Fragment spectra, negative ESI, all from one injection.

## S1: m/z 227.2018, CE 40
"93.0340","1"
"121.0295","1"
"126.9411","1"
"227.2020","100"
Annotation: Ion C14H27O2-, likely [M-H]- of C14H28O2; structure open. tR 1558 s.

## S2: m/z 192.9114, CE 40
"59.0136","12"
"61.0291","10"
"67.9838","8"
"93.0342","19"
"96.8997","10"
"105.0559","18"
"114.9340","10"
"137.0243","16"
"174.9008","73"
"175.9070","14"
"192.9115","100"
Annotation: Reads as inorganic or metal-containing ion. Estimated probability 0.80. The spectrum may be mixed. tR 1560 s.

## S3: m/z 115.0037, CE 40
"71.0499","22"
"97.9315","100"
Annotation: Tentative composition C4H3O4-. The spectrum may be mixed. tR 1558 s.

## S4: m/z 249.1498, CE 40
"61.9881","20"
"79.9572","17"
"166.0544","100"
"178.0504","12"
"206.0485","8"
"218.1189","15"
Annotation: Tentative composition C15H21O3-. Much of the strong signal is not assigned to this ion. The spectrum may be mixed. tR 1557 s.

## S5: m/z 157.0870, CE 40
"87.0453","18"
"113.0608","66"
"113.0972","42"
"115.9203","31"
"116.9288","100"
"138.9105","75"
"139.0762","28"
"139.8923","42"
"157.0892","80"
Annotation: Ion C8H13O3-, likely [M-H]- of C8H14O3; structure open. The spectrum may be mixed. tR 1559 s.

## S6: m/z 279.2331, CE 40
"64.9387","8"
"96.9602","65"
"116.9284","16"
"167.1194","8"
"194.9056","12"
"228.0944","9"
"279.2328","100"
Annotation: Tentative composition C18H31O2-. tR 1555 s.

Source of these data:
Mass spectrometer: Thermo Q Exactive HF-X Orbitrap
Run type: pooled QC
Method: negative ion data-dependent MS/MS
Sample: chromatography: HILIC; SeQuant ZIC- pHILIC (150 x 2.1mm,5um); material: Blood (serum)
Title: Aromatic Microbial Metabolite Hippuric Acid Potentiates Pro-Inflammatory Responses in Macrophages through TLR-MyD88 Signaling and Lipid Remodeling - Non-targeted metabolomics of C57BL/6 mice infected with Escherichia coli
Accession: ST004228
